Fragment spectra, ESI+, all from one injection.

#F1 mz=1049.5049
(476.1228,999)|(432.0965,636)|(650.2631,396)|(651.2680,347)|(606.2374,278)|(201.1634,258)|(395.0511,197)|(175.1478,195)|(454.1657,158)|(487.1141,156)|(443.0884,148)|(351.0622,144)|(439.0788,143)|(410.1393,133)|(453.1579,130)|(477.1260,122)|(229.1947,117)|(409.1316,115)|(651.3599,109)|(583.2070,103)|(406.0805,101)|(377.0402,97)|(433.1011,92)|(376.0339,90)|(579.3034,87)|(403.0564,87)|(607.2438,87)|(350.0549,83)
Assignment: No confident match or formula. Retention 7.3 min.

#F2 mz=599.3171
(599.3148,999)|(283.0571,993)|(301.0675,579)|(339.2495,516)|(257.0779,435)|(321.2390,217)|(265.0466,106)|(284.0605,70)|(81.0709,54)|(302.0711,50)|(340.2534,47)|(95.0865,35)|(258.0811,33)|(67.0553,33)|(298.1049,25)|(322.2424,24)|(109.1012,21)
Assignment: Ion formula probably C27H52O12P+. The call may need more than this one scan. Retention 7.3 min.
Fragment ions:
  599.3148 C27H52O12P+ precursor
  301.0675 C9H18O9P+
  283.0571 C9H16O8P+
  265.0466 C9H14O7P+
  257.0779 C8H18O7P+

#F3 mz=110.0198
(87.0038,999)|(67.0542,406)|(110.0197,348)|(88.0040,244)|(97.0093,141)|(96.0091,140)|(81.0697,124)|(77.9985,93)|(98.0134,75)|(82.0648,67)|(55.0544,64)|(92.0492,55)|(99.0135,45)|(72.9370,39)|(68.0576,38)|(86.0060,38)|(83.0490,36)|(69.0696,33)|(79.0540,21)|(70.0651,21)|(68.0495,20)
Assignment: Reads as magnesium adduct ion (MgC2H4N3O+). This scan alone may not settle the call. Retention 7.3 min.

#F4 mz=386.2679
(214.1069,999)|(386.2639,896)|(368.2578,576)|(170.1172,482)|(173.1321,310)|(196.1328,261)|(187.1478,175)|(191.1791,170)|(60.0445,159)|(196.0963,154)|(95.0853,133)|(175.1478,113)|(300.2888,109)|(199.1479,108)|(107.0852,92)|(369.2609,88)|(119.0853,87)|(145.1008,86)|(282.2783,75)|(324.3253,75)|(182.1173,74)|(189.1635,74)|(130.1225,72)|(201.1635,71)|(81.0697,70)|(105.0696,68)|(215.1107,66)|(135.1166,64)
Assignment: Neutral losses: H2O to 368.2578. Low-mass fragments fit 173.1321 C13H17+, 170.1172 C9H16NO2+, 145.1008 C11H13+, 135.1166 C10H15+, 130.1225 C7H16NO+, 119.0853 C9H11+, 107.0852 C8H11+, 105.0696 C8H9+, 95.0853 C7H11+, 81.0697 C6H9+, 60.0445 C2H6NO+. Retention 7.3 min.

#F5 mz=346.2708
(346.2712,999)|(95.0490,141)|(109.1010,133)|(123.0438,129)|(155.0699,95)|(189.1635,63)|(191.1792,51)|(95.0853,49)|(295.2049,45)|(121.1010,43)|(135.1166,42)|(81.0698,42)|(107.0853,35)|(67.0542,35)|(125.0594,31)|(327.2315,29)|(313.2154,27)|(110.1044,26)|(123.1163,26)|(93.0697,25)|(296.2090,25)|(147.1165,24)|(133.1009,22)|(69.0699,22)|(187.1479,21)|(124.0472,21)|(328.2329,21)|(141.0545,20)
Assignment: Likely the lipid NAE 18:2 (C20H37NO2, [M+Na]+). This ion alone may not settle the call. Retention 7.3 min.
Fragment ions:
  346.2712 C20H37NNaO2+ precursor
  191.1792 C14H23+
  189.1635 C14H21+
  187.1479 C14H19+
  147.1165 C11H15+
  135.1166 C10H15+
  133.1009 C10H13+
  125.0594 C7H9O2+
  123.1163 C9H15+
  123.0438 C7H7O2+
  121.1010 C9H13+
  109.1010 C8H13+
  107.0853 C8H11+
  95.0853 C7H11+
  95.0490 C6H7O+
  93.0697 C7H9+
  81.0698 C6H9+
  69.0699 C5H9+
  67.0542 C5H7+

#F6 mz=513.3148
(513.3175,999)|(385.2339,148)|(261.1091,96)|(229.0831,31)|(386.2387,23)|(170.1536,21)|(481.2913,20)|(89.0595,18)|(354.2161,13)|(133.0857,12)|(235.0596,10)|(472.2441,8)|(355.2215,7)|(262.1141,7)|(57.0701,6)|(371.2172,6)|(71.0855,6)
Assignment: Ion formula probably C29H46NaO6+. Retention 7.3 min.
Fragment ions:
  513.3175 C29H46NaO6+ precursor
  481.2913 C28H42NaO5+ loss of CH4O
  385.2339 C22H34NaO4+
  371.2172 C21H32NaO4+
  261.1091 C13H18NaO4+
  235.0596 C12H11O5+
  229.0831 C12H14NaO3+
  57.0701 C4H9+

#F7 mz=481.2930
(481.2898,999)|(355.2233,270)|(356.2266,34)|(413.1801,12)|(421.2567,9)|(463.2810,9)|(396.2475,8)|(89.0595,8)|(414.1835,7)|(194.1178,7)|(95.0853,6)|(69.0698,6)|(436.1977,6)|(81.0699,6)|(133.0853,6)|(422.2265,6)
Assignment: Ion C28H42NaO5+, likely [M+Na]+ of C28H42O5; structure open. Likely class: Prenol lipids. Retention 7.3 min.
Fragment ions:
  481.2898 C28H42NaO5+ precursor
  355.2233 C21H32NaO3+
Chance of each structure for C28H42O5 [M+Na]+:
  Chaxine B, CC(C)C(C)C=CC(C)C1CCC2C(=CC(=O)OC3(C)CCC(O)CC3=O)C(=O)CCC21C 0.30
  CC(C)C(C)C=CC(C)C1CCC2C(=CC(=O)OC3CCC(C)(O)C(=O)C3)C(=O)CCC21C 0.05
  not listed 0.65

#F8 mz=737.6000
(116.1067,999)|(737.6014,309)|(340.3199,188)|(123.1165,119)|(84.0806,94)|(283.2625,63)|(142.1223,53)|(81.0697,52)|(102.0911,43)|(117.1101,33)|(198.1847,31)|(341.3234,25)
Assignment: Low-mass fragments fit 142.1223 C8H16NO+, 123.1165 C9H15+, 116.1067 C6H14NO+, 84.0806 C5H10N+, 81.0697 C6H9+. Ranked ion formulas (unconfirmed): C43H81N2O7+ 0.22. Retention 7.3 min.

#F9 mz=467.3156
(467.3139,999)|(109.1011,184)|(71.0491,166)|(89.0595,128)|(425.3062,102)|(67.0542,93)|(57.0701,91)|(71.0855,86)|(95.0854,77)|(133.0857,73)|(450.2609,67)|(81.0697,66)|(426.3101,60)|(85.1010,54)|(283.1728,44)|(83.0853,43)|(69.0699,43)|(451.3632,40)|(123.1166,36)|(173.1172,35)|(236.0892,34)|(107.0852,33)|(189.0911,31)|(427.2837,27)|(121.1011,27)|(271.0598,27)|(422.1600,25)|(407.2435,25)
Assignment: Ion formula probably C30H43O4+. This scan alone may not settle the call. Retention 7.3 min.
Fragment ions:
  467.3139 C30H43O4+ precursor
  427.2837 C27H39O4+ loss of C3H4
  189.0911 C12H13O2+
  173.1172 C9H17O3+
  123.1166 C9H15+
  121.1011 C9H13+
  109.1011 C8H13+
  107.0852 C8H11+
  95.0854 C7H11+
  85.1010 C6H13+
  83.0853 C6H11+
  81.0697 C6H9+
  71.0855 C5H11+
  71.0491 C4H7O+
  69.0699 C5H9+
  67.0542 C5H7+
  57.0701 C4H9+

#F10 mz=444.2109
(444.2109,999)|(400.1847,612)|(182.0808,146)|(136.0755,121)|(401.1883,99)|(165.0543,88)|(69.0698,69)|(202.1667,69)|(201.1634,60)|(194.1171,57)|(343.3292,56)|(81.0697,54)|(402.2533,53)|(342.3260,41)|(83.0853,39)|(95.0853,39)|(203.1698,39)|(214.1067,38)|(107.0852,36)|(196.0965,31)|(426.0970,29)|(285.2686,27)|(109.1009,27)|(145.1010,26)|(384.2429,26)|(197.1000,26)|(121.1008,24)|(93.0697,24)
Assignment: Low-mass fragments fit 136.0755 C8H10NO+, 107.0852 C8H11+, 95.0853 C7H11+, 83.0853 C6H11+, 81.0697 C6H9+, 69.0698 C5H9+. Possible markers: 136.0755 (tyrosine immonium). Retention 7.3 min.

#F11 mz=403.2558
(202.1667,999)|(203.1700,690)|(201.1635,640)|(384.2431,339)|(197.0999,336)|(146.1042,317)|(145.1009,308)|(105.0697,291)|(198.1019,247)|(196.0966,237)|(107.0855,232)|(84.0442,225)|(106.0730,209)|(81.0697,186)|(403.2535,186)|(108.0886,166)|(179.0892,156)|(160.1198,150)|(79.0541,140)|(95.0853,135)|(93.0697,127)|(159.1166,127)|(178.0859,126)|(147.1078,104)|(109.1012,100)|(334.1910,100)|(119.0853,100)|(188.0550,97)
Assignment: Low-mass fragments fit 159.1166 C12H15+, 145.1009 C11H13+, 119.0853 C9H11+, 109.1012 C8H13+, 107.0855 C8H11+, 105.0697 C8H9+, 95.0853 C7H11+, 93.0697 C7H9+, 84.0442 C4H6NO+, 81.0697 C6H9+, 79.0541 C6H7+. Possible markers: 84.0442 (glutamate or glutamine fragment). Retention 7.3 min.

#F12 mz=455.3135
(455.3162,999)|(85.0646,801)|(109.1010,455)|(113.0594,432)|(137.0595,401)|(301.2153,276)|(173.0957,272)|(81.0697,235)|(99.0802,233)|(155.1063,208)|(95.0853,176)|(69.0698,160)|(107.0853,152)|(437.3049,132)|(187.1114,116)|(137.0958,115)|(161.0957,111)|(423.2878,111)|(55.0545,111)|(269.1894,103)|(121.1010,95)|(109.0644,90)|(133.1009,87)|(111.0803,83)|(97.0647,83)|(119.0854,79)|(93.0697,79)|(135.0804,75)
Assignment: Ion formula probably C29H43O4+. Retention 7.4 min.
Fragment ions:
  455.3162 C29H43O4+ precursor
  437.3049 C29H41O3+ loss of H2O
  423.2878 C28H39O3+ loss of CH4O
  301.2153 C20H29O2+
  269.1894 C19H25O+
  187.1114 C13H15O+
  173.0957 C12H13O+
  161.0957 C11H13O+
  155.1063 C9H15O2+
  137.0958 C9H13O+
  137.0595 C8H9O2+
  135.0804 C9H11O+
  133.1009 C10H13+
  121.1010 C9H13+
  119.0854 C9H11+
  113.0594 C6H9O2+
  111.0803 C7H11O+
  109.1010 C8H13+
  109.0644 C7H9O+
  107.0853 C8H11+
  99.0802 C6H11O+
  97.0647 C6H9O+
  95.0853 C7H11+
  93.0697 C7H9+
  85.0646 C5H9O+
  81.0697 C6H9+
  69.0698 C5H9+
  55.0545 C4H7+

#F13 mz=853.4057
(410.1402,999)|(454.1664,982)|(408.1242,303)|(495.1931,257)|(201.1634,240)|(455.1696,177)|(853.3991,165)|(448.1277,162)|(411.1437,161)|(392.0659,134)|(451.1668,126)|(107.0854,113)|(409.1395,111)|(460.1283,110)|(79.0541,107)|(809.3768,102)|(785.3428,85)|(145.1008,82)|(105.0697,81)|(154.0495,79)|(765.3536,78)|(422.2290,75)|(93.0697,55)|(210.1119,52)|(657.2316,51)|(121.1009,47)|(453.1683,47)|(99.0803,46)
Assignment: Low-mass fragments fit 154.0495 C7H8NO3+, 145.1008 C11H13+, 107.0854 C8H11+, 105.0697 C8H9+, 93.0697 C7H9+, 79.0541 C6H7+. Retention 7.3 min.

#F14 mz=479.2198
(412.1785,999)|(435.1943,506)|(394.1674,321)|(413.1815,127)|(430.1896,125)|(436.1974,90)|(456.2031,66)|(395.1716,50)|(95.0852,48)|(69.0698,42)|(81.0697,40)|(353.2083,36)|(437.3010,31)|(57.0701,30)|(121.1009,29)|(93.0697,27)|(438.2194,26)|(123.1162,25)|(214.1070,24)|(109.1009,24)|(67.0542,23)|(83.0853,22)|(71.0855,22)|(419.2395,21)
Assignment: Ranked ion formulas (unconfirmed): C24H35N2O6S+ 0.17; C27H32ClN4O2+ 0.16. Retention 7.4 min.

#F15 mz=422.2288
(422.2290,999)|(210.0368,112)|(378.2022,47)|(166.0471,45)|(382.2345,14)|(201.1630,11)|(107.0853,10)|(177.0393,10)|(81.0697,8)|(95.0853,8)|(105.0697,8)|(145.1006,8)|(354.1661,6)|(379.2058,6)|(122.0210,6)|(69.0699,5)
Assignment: Ion formula probably C24H33NNaO4+. Retention 7.3 min.

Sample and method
Organism or sample type: Alternaria
Acquired on: Q Exactive
Study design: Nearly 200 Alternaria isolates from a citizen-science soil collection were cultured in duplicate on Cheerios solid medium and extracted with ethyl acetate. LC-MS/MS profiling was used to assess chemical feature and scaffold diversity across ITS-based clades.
Material: fungal culture extract
Time: 3 weeks
Extract: ethyl acetate
Method: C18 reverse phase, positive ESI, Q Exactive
Data set: Chemical and Genetic Fungal Diversity
MassIVE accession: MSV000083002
